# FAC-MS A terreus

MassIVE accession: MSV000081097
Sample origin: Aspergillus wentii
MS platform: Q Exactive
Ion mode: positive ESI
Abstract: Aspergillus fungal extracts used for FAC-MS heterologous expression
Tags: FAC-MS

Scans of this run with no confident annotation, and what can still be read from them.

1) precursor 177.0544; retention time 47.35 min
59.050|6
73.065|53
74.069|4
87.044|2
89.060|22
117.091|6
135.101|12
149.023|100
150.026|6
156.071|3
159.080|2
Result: By mass alone: 89.060 C4H9O2+.

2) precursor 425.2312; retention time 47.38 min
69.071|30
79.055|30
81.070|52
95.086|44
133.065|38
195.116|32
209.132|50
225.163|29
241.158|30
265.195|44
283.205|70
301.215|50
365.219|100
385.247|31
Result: By mass alone: 95.086 C7H11+.

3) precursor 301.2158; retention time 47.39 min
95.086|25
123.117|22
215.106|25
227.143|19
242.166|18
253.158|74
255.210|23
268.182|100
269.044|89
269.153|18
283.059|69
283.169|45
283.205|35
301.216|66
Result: By mass alone: 123.117 C9H15+, 95.086 C7H11+.

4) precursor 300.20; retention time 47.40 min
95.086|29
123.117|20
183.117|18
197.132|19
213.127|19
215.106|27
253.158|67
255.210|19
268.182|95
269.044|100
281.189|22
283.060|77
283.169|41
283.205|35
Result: Reads as calcium adduct ion (CaC16H31NNa+).

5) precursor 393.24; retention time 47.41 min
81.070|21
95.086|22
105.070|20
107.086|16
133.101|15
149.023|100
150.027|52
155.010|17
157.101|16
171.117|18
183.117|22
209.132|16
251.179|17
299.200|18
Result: By mass alone: 171.117 C13H15+, 157.101 C12H13+, 133.101 C10H13+, 107.086 C8H11+, 105.070 C8H9+, 95.086 C7H11+.

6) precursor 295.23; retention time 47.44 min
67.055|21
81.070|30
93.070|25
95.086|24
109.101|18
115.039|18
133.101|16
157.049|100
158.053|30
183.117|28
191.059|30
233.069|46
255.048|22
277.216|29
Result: By mass alone: 95.086 C7H11+, 93.070 C7H9+.

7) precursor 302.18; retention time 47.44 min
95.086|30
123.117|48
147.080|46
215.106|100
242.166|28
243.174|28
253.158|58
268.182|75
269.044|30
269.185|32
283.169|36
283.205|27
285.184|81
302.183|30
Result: By mass alone: 123.117 C9H15+, 95.086 C7H11+.

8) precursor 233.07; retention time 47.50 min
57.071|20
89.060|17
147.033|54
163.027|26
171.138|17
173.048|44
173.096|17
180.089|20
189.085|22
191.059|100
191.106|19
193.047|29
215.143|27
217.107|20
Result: No annotation.

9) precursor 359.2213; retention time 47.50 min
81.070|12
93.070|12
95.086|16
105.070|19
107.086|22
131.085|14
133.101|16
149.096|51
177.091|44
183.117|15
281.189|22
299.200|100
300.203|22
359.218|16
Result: By mass alone: 149.096 C10H13O+, 133.101 C10H13+, 131.085 C10H11+, 107.086 C8H11+, 105.070 C8H9+.

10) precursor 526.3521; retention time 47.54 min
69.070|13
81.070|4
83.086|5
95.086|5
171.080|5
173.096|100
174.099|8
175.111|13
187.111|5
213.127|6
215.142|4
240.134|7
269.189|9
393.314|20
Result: No annotation.

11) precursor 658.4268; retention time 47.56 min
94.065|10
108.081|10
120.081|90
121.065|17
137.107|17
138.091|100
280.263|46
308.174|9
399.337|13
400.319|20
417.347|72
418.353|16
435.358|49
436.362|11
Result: By mass alone: 138.091 C8H12NO+, 137.107 C8H13N2+, 121.065 C8H9O+, 120.081 C8H10N+, 108.081 C7H10N+, 94.065 C6H8N+.

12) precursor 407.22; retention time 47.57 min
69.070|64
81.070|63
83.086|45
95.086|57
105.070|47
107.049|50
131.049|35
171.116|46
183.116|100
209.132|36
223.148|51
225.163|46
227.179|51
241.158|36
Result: By mass alone: 171.116 C13H15+, 107.049 C7H7O+, 105.070 C8H9+, 95.086 C7H11+, 83.086 C6H11+, 81.070 C6H9+.

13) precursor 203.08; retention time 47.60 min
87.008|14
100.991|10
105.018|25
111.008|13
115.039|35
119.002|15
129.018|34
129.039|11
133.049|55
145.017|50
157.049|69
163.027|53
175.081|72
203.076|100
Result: By mass alone: 157.049 C7H9O4+, 133.049 C5H9O4+, 129.018 C5H5O4+.

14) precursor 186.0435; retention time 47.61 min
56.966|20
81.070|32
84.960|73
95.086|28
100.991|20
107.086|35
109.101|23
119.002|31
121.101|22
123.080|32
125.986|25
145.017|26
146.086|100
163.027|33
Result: By mass alone: 123.080 C8H11O+, 107.086 C8H11+.

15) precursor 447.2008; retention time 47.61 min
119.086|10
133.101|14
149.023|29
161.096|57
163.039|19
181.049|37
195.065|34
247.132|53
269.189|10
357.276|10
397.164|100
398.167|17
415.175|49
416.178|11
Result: By mass alone: 133.101 C10H13+, 119.086 C9H11+.

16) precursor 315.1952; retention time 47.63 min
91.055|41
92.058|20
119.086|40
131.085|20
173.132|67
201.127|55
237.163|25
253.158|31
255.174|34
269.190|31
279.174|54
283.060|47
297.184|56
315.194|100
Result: By mass alone: 173.132 C13H17+, 131.085 C10H11+, 119.086 C9H11+.

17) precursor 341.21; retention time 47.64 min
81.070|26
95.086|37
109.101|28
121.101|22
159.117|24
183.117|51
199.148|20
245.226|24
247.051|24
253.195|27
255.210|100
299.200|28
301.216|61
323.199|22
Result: By mass alone: 159.117 C12H15+, 121.101 C9H13+, 109.101 C8H13+, 95.086 C7H11+.

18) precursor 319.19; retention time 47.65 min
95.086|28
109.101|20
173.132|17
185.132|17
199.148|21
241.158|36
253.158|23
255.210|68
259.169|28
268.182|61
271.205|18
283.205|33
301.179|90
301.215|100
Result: By mass alone: 173.132 C13H17+, 109.101 C8H13+, 95.086 C7H11+.

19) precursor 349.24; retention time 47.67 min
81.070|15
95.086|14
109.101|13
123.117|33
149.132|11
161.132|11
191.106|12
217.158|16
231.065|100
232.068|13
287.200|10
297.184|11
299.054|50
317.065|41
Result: By mass alone: 161.132 C12H17+, 149.132 C11H17+, 123.117 C9H15+, 109.101 C8H13+, 95.086 C7H11+.

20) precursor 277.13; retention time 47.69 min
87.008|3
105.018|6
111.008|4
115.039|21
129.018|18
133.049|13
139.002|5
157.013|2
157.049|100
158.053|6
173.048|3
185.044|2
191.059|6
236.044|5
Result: By mass alone: 133.049 C5H9O4+, 129.018 C5H5O4+, 115.039 C5H7O3+, 105.018 C3H5O4+.

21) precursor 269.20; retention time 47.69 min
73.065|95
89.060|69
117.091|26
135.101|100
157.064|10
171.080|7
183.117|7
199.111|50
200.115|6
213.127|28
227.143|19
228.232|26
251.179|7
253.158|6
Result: The ion at 135.101 would be the monomer if this is a proton-bound dimer.

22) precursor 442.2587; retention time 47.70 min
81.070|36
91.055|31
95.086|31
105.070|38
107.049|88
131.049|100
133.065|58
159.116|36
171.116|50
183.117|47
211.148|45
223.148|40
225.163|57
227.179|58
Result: By mass alone: 171.116 C13H15+, 159.116 C12H15+, 107.049 C7H7O+, 105.070 C8H9+, 95.086 C7H11+, 91.055 C7H7+.

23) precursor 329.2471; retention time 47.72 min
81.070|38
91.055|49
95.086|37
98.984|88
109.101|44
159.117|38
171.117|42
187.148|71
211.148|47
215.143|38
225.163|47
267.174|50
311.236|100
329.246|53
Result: By mass alone: 171.117 C13H15+, 159.117 C12H15+, 109.101 C8H13+, 95.086 C7H11+, 91.055 C7H7+.

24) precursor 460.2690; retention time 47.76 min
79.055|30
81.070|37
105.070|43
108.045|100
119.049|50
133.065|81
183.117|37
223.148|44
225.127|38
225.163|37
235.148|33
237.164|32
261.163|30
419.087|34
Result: By mass alone: 108.045 C6H6NO+, 105.070 C8H9+.

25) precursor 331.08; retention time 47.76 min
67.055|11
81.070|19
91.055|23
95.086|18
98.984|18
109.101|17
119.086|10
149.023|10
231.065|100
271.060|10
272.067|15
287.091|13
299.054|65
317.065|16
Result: By mass alone: 119.086 C9H11+, 109.101 C8H13+, 95.086 C7H11+, 91.055 C7H7+.

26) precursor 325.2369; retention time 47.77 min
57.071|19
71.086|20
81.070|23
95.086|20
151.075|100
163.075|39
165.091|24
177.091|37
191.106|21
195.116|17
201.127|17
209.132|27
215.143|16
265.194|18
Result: By mass alone: 151.075 C9H11O2+, 95.086 C7H11+.

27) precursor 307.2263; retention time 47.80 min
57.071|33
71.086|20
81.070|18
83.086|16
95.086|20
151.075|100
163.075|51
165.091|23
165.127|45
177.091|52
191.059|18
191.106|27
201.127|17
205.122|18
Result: By mass alone: 165.127 C11H17O+, 151.075 C9H11O2+, 95.086 C7H11+.

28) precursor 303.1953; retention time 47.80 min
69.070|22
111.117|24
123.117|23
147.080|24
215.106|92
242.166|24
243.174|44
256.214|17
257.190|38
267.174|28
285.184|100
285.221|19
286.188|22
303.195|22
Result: By mass alone: 123.117 C9H15+, 111.117 C8H15+, 69.070 C5H9+.

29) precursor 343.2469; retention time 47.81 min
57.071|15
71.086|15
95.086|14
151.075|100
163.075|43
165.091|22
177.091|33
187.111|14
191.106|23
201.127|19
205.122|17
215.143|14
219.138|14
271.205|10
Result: By mass alone: 95.086 C7H11+.
